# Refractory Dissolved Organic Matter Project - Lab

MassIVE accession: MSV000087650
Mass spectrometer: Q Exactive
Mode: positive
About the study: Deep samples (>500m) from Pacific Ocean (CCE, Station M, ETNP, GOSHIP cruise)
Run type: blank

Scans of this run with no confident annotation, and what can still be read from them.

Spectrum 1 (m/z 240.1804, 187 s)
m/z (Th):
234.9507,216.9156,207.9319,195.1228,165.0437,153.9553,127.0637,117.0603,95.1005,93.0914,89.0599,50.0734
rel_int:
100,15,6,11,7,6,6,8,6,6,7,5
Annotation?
Precursor loses C2H7N to 195.1228. No confident formula. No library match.

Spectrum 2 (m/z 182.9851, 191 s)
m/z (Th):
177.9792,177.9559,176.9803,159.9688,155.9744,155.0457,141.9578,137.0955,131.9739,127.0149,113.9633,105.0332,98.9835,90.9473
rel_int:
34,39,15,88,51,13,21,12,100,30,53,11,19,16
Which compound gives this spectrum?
Reads as inorganic or metal-containing ion. Confidence 0.80.

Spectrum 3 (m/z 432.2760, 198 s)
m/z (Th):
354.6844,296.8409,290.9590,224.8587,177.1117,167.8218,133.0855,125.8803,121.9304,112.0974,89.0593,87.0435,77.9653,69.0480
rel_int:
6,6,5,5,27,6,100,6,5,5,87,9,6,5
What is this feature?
Fragments with one fitting formula: 133.0855 C6H13O3+, 89.0593 C4H9O2+, 87.0435 C4H7O2+. Possible markers: 133.0855 (polyethylene glycol unit), 89.0593 (polyethylene glycol unit). Formula candidates: C22H42NO5S+ (54% of fragment height). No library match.

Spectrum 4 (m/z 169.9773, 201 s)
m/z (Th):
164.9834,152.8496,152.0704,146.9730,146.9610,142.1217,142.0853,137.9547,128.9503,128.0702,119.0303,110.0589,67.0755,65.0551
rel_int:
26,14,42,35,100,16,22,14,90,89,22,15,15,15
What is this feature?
Reads as iron adduct ion (FeC4H6N2O2+). Confidence 0.72.

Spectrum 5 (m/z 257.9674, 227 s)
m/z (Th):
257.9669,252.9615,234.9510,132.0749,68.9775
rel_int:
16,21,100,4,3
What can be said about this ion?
Reads as inorganic or metal-containing ion. Confidence 0.65.

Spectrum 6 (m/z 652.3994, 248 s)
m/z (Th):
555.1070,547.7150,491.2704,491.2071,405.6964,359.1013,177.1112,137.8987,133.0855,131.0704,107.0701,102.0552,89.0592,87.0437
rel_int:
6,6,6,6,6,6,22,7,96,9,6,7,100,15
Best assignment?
Fragments with one fitting formula: 133.0855 C6H13O3+, 107.0701 C4H11O3+, 102.0552 C4H8NO2+, 89.0592 C4H9O2+, 87.0437 C4H7O2+. Possible markers: 133.0855 (polyethylene glycol unit), 89.0592 (polyethylene glycol unit). No confident formula. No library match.

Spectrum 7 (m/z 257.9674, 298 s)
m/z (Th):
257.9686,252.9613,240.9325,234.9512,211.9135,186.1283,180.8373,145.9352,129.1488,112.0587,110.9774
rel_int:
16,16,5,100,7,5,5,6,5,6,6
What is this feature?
Reads as inorganic or metal-containing ion. Confidence 0.65.

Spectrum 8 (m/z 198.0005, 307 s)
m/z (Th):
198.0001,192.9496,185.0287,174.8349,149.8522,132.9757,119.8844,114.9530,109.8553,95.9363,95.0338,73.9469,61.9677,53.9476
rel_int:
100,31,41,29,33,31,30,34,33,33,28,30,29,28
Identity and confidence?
Reads as inorganic or metal-containing ion. Confidence 0.65.

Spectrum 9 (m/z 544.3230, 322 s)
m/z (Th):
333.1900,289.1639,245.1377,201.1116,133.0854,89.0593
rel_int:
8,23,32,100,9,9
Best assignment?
Formula candidates: C24H51NO10P+ (89% of fragment height); C29H47NNaO7+ (89% of fragment height); C26H46N3O9+ (89% of fragment height). If right, neutral C24H50NO10P, [M+H]+. Assuming C24H51NO10P+: fragments: 333.1900 C16H29O7+, 289.1639 C14H25O6+, 245.1377 C12H21O5+, 201.1116 C10H17O4+, 133.0854 C6H13O3+, 89.0593 C4H9O2+. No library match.

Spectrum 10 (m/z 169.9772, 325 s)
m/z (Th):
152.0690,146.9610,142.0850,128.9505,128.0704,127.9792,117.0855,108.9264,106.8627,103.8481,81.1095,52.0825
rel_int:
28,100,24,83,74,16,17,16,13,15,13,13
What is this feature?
Reads as iron adduct ion (FeC4H6N2O2+). Confidence 0.72.

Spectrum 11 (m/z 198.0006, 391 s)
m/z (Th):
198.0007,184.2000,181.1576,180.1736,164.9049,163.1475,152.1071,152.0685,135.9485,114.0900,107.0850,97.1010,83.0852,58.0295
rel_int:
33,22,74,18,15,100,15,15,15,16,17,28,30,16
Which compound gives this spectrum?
No confident formula. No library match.

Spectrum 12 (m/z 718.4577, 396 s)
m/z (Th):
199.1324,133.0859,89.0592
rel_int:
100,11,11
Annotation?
Ion C33H68NO15+, likely [M+NH4]+ of C33H64O15; structure open. Confidence 0.73.
Peak formulas, by exact mass: 89.0592 = C4H9O2+; 133.0859 = C6H13O3+; 199.1324 = C11H19O3+

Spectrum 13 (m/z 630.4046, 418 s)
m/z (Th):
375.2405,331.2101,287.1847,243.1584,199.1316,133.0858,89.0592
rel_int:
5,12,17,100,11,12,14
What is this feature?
Ion C29H60NO13+, likely [M+NH4]+ of C29H56O13; structure open. Confidence 0.86.
Possible structures for C29H56O13 [M+NH4]+ (probability): 0.09 O=C(O)CCCCCCCCCC(=O)OCCOCCOCCOCCOCCOCCOCCOCCOCCO (in silico); 0.03 O=C(CCCCCCCCCC(=O)OCCOCCOCCOCCOCCO)OCCOCCOCCOCCO (in silico); 0.88 something else
Peak formulas, by exact mass: 89.0592 = C4H9O2+; 133.0858 = C6H13O3+; 199.1316 = C11H19O3+; 243.1584 = C13H23O4+; 287.1847 = C15H27O5+; 331.2101 = C17H31O6+

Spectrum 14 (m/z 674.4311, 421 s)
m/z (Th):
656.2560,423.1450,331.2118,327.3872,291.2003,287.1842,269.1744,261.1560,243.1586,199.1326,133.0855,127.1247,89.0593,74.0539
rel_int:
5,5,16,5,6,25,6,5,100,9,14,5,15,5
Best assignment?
Ion C31H64NO14+, likely [M+NH4]+ of C31H60O14; structure open. Confidence 0.88.
Possible structures for C31H60O14 [M+NH4]+ (probability): 0.09 O=C(O)CCCCCCCCCC(=O)OCCOCCOCCOCCOCCOCCOCCOCCOCCOCCO (in silico); 0.03 O=C(CCCCCCCCCC(=O)OCCOCCOCCOCCOCCOCCO)OCCOCCOCCOCCO (in silico); 0.88 something else
Peak formulas, by exact mass: 89.0593 = C4H9O2+; 133.0855 = C6H13O3+; 199.1326 = C11H19O3+; 243.1586 = C13H23O4+; 269.1744 = C15H25O4+; 287.1842 = C15H27O5+; 331.2118 = C20H29NO3+•

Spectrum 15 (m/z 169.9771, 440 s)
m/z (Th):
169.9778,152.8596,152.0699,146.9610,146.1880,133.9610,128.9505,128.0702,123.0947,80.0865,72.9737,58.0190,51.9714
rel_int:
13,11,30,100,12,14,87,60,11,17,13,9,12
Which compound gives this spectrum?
Reads as iron adduct ion (FeC4H6N2O2+). Confidence 0.72.

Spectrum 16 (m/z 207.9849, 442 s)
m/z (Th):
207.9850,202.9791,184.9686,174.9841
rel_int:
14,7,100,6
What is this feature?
Reads as inorganic or metal-containing ion. Confidence 0.80.

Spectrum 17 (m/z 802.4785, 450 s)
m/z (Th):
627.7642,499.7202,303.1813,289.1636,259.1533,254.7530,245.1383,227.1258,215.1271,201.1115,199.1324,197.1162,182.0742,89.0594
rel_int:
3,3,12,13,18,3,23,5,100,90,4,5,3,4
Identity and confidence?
Ion C37H72NO17+, likely [M+NH4]+ of C37H68O17; structure open. Confidence 0.78.
Possible structures for C37H68O17 [M+NH4]+ (probability): 0.20 O=C(O)CCCCCCCC(=O)OCCOCCOCCOCCOCCOCCOCCOCCOCCOCCOC(=O)CCCCCCC(=O)O (in silico); 0.80 something else
Peak formulas, by exact mass: 197.1162 = C11H17O3+; 201.1115 = C10H17O4+; 215.1271 = C11H19O4+; 245.1383 = C12H21O5+; 259.1533 = C13H23O5+; 289.1636 = C14H25O6+; 303.1813 = C18H25NO3+•

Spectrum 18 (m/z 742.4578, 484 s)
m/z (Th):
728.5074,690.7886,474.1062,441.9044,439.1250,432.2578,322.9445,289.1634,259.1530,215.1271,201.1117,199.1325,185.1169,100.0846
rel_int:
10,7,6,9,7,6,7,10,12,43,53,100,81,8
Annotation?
Formula candidates: C35H68NO15+ (59% of fragment height). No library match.

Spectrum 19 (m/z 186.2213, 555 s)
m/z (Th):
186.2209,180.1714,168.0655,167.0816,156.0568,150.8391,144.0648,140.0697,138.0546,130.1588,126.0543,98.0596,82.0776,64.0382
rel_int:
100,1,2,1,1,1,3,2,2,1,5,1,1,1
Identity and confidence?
Composition C12H28N+; not identified further.

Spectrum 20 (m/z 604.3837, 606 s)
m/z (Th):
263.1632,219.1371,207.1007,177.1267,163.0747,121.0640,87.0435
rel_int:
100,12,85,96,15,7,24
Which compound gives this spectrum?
[M+NH4]+ of C34H50O8, probably Cc1cc(CCC(=O)OCCOCCOCCOC(=O)CCc2cc(C)c(O)c(C(C)(C)C)c2)cc(C(C)(C)C)c1O. Confidence 0.84.
Possible structures for C34H50O8 [M+NH4]+ (probability): 0.84 Cc1cc(CCC(=O)OCCOCCOCCOC(=O)CCc2cc(C)c(O)c(C(C)(C)C)c2)cc(C(C)(C)C)c1O; 0.16 something else
Peak formulas, by exact mass: 87.0435 = C4H7O2+; 121.0640 = C8H9O+; 163.0747 = C10H11O2+; 177.1267 = C12H17O+; 207.1007 = C12H15O3+; 219.1371 = C14H19O2+; 263.1632 = C16H23O3+

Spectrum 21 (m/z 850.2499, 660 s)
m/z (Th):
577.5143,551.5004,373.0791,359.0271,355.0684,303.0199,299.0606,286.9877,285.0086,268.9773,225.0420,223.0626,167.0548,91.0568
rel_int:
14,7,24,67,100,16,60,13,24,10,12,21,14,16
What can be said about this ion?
Reads as siloxane background ion. Confidence 0.95.

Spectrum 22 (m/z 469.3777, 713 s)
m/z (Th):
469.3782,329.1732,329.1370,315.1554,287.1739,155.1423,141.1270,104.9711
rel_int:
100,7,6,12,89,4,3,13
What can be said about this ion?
Formula candidates: C26H55NaO3P+ (51% of fragment height); C30H49N2O2+ (36% of fragment height). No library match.

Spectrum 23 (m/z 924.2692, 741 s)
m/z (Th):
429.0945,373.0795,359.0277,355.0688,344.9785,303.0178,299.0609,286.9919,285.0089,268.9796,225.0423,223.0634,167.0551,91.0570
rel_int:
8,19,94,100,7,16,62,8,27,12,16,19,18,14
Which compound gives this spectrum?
Reads as siloxane background ion. Confidence 0.95.

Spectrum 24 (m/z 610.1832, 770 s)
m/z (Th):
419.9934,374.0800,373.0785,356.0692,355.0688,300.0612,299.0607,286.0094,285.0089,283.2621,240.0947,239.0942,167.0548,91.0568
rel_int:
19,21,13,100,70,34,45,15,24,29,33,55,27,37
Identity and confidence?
Reads as siloxane background ion. Confidence 0.95.

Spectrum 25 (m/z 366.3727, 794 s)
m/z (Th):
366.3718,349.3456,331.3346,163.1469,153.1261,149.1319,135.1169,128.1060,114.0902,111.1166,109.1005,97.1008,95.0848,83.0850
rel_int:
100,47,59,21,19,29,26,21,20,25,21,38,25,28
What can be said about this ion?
A weak lead: FA 24:1 amide, C24H47NO, [M+H]+. Confidence 0.52.
Peak formulas, by exact mass: 83.0850 = C6H11+; 95.0848 = C7H11+; 97.1008 = C7H13+; 109.1005 = C8H13+; 111.1166 = C8H15+; 114.0902 = C6H12NO+; 128.1060 = C7H14NO+; 135.1169 = C10H15+; 149.1319 = C11H17+; 153.1261 = C10H17O+; 163.1469 = C12H19+; 331.3346 = C24H43+ (loss of H2O + NH3); 349.3456 = C24H45O+ (loss of NH3); 366.3718 = C24H48NO+ precursor

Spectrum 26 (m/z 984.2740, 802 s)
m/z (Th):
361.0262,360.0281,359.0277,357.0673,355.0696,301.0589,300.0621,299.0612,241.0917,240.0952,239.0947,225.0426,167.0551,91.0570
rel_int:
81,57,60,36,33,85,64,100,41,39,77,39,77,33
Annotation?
No confident formula. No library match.

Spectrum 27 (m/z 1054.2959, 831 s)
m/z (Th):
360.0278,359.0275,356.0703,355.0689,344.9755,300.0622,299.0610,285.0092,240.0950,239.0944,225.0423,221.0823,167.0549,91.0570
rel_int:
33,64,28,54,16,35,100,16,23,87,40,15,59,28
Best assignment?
Reads as siloxane background ion. Confidence 0.95.

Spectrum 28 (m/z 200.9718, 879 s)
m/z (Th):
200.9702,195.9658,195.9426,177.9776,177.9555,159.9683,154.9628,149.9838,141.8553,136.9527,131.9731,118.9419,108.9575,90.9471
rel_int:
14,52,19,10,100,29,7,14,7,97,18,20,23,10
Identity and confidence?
Reads as inorganic or metal-containing ion. Confidence 0.65.

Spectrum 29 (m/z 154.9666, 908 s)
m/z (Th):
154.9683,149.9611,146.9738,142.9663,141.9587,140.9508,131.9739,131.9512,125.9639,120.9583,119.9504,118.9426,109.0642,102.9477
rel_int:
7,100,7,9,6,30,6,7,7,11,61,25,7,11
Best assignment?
Reads as inorganic or metal-containing ion. Confidence 0.80.
